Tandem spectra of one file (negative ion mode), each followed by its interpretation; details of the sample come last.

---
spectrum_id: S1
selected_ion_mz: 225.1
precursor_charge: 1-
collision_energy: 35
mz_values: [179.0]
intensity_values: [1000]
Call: Best ion formula, uncertain: C7H13O8-. Retention time: 713 s.

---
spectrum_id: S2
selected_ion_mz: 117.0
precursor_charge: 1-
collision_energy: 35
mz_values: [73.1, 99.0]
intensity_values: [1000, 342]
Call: Ion formula C4H5O4-; adduct and structure open. This scan alone may not settle the call. Retention time: 714 s.

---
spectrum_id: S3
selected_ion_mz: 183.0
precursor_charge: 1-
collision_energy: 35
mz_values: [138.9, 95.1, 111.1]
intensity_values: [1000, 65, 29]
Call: Best ion formula, uncertain: C7H3O6-. This scan alone may not settle the call. Retention time: 715 s.

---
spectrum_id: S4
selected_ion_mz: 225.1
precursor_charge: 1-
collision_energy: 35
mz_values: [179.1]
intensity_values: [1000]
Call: Best ion formula, uncertain: C7H13O8-. Another ion of the same compound would help confirm this. Retention time: 715 s.

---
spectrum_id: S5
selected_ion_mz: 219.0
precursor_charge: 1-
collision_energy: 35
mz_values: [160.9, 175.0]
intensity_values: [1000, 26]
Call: Ion formula C8H5Cl2O3-; adduct and structure open. This scan alone may not settle the call. Retention time: 715 s.

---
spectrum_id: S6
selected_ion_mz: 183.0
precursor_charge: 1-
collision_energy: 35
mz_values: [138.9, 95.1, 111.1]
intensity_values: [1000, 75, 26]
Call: Best ion formula, uncertain: C7H3O6-. This scan alone may not settle the call. Retention time: 716 s.

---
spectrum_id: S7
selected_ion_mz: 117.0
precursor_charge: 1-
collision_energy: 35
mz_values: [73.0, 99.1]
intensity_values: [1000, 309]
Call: Best ion formula, uncertain: C4H5O4-. Retention time: 716 s.

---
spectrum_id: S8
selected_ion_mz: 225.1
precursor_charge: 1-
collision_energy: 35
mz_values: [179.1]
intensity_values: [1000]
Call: Best ion formula, uncertain: C7H13O8-. Another ion of the same compound would help confirm this. Retention time: 717 s.

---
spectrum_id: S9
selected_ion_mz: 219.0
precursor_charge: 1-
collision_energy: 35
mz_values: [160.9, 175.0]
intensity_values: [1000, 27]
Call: Ion formula C8H5Cl2O3-; adduct and structure open. This scan alone may not settle the call. Retention time: 717 s.

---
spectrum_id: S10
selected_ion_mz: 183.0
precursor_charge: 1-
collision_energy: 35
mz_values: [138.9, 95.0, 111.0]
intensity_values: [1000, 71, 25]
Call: Best ion formula, uncertain: C7H3O6-. This scan alone may not settle the call. Retention time: 718 s.

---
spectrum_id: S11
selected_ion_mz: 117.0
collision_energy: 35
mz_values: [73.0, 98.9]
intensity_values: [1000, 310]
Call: Best ion formula, uncertain: C4H5O4-. This scan alone may not settle the call. Retention time: 718 s.

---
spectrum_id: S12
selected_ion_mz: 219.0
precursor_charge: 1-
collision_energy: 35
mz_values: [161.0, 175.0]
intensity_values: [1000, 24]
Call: Best ion formula, uncertain: C8H5Cl2O3-. Retention time: 718 s.

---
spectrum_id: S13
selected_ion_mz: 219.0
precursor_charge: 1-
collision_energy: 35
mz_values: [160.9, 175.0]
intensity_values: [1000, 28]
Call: Ion C8H5Cl2O3-, likely [M-H]- of C8H6Cl2O3; structure open. Retention time: 720 s.

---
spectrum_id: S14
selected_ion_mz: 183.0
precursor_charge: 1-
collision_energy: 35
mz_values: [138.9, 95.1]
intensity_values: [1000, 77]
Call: Best ion formula, uncertain: C7H3O6-. This scan alone may not settle the call. Retention time: 721 s.

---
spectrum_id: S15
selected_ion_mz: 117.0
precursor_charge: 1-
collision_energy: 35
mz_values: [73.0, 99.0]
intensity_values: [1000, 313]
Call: Best ion formula, uncertain: C4H5O4-. Retention time: 721 s.

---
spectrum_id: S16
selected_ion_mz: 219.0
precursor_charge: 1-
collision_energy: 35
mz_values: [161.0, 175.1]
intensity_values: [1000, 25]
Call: Best ion formula, uncertain: C8H5Cl2O3-. Retention time: 722 s.

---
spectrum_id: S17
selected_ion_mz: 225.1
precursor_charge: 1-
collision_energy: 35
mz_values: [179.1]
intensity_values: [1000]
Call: Best ion formula, uncertain: C7H13O8-. Another ion of the same compound would help confirm this. Retention time: 722 s.

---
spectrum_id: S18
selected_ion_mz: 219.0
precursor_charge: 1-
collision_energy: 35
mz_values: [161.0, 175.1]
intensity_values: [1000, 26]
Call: Best ion formula, uncertain: C8H5Cl2O3-. Retention time: 724 s.

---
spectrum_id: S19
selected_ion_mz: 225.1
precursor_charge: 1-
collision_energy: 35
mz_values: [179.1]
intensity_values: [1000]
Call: Best ion formula, uncertain: C7H13O8-. Another ion of the same compound would help confirm this. Retention time: 724 s.

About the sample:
Listed for the study as a whole: Jatropha curcas, blank sample
MS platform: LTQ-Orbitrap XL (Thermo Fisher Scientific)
This injection: isolate: KDRI2022_SE15_JC0001; tissue: fruit; dev stage: stage 1 (female flower-buds); organism: Jatropha curcas
Title: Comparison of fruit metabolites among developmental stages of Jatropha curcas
